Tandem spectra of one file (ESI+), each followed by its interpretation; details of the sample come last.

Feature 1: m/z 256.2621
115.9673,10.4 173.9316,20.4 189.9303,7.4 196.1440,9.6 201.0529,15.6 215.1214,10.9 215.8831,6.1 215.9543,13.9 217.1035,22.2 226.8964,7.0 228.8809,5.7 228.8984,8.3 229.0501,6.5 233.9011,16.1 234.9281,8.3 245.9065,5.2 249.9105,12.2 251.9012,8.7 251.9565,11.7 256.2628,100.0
Best ion formula, uncertain: C16H34NO+. A better scan would help confirm this. Some main peaks are unassigned, so the spectrum may be mixed. Retention 10.6 min.

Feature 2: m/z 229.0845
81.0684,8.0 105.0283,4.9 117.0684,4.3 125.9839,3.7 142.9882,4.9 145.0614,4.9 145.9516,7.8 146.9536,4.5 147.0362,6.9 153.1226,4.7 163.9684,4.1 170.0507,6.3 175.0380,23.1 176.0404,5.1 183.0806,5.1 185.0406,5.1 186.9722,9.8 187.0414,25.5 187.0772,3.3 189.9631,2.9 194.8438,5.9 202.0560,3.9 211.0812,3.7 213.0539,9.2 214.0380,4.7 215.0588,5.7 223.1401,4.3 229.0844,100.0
The ion is C14H13O3+. A better scan would help confirm this. Retention 10.8 min.

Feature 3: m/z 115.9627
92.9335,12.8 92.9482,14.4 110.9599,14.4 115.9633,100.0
Reads as inorganic or metal-containing ion. (p = 0.80). Retention 10.9 min.

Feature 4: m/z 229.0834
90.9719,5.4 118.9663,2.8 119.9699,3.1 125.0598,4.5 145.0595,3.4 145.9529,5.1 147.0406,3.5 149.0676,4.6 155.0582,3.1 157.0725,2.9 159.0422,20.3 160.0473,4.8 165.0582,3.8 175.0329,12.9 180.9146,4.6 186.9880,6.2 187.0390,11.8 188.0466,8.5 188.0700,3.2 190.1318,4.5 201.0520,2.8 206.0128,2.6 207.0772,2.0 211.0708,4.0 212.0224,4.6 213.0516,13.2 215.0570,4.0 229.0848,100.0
Mass differences fit C2H4 to 201.0520. No formula scored well. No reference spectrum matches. Retention 11.3 min.

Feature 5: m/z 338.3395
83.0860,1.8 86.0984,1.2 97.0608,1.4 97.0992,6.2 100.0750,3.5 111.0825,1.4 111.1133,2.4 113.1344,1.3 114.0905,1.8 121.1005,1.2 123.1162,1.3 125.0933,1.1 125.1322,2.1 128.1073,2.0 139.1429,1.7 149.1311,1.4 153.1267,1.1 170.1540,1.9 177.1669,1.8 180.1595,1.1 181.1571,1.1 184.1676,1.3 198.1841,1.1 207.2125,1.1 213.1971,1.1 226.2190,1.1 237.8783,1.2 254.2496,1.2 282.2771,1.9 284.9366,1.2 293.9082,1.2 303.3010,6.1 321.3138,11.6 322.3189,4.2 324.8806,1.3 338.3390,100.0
Probably FA 22:1 amide, C22H43NO, as [M+H]+. Retention 11.4 min.

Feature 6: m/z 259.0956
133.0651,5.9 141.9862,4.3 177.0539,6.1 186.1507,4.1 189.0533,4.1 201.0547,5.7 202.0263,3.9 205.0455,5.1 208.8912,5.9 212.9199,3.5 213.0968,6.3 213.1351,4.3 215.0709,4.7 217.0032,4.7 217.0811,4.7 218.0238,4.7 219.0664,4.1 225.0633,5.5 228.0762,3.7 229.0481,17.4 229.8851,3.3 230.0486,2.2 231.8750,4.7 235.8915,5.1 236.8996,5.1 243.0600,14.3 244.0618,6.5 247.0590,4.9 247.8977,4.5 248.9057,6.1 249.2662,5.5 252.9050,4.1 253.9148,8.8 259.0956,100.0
Best ion formula, uncertain: C15H15O4+. Retention 11.4 min.

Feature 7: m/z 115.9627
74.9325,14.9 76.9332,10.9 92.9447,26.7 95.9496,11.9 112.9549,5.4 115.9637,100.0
Reads as inorganic or metal-containing ion. A better scan would help confirm this. (p = 0.75). Retention 11.6 min.

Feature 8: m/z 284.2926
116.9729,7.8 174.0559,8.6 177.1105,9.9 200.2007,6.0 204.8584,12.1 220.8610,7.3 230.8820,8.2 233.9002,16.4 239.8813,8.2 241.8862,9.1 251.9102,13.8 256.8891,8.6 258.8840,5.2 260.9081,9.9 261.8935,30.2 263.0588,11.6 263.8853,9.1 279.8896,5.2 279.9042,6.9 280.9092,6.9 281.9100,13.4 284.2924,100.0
Best ion formula, uncertain: C18H38NO+. A better scan would help confirm this. Retention 11.6 min.

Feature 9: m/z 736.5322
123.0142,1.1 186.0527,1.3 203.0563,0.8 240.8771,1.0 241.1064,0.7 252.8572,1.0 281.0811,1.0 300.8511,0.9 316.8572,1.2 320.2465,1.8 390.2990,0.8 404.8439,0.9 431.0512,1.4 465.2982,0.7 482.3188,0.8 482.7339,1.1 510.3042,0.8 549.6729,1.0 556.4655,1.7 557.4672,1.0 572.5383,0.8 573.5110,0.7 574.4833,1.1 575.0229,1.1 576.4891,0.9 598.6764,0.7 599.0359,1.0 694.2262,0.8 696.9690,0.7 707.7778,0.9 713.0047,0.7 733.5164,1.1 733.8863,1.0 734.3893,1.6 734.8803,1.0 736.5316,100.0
Best ion formula, uncertain: C40H75NNaO9+. Another ion of the same compound would help confirm this. Retention 11.7 min.

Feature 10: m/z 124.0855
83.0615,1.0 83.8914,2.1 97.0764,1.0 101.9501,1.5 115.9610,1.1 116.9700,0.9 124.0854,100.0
Reads as inorganic or metal-containing ion. A better scan would help confirm this. (p = 0.73). Retention 11.7 min.

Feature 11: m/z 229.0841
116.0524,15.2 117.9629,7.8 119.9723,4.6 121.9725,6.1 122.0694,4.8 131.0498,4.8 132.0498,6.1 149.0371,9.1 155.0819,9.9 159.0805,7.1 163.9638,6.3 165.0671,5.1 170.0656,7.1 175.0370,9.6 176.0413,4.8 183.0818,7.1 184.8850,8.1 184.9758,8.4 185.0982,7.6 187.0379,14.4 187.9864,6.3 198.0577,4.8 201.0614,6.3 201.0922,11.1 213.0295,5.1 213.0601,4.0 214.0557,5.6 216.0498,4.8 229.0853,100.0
The ion is C14H13O3+. A better scan would help confirm this. Retention 11.9 min.

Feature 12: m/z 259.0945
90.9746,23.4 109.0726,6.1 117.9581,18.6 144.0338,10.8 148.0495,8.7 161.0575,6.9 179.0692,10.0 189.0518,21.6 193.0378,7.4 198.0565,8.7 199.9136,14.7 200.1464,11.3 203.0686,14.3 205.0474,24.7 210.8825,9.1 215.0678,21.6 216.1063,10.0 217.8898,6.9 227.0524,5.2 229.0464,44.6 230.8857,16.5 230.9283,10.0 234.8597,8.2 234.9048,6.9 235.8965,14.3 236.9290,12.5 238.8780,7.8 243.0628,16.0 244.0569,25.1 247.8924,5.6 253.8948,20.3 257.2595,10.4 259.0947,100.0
The ion is C15H15O4+. A better scan would help confirm this. Some main peaks are unassigned, so the spectrum may be mixed. Retention 12.0 min.

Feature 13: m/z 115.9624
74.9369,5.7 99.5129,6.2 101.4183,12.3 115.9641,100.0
Reads as inorganic or metal-containing ion. A better scan would help confirm this. (p = 0.74). Retention 12.1 min.

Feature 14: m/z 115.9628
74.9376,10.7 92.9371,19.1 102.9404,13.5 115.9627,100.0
Reads as inorganic or metal-containing ion. A better scan would help confirm this. (p = 0.78). Retention 12.1 min.

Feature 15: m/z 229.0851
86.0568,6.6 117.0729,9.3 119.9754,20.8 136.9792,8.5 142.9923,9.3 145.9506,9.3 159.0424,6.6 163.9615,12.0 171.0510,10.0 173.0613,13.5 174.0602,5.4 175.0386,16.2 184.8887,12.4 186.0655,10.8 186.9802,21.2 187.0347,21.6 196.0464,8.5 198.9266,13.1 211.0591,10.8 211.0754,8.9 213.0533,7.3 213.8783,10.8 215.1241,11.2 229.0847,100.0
The ion is C14H13O3+. A better scan would help confirm this. Retention 12.3 min.

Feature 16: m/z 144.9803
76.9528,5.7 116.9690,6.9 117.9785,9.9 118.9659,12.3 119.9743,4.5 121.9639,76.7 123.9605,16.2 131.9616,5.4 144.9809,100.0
Reads as inorganic or metal-containing ion. (p = 0.80). Retention 12.4 min.

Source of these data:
Organism: Citrus sinensis
Mass spectrometer: maXis 4G
Study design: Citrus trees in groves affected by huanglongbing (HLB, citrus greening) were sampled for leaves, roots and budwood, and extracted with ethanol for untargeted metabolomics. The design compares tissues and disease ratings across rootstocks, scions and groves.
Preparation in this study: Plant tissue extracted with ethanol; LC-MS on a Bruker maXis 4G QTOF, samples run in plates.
Material: Leaf
Genotype: rootstock: Sour Orange
Strain: Parson Brown
Hlb disease rating: 2
Health: Unclassified
Study: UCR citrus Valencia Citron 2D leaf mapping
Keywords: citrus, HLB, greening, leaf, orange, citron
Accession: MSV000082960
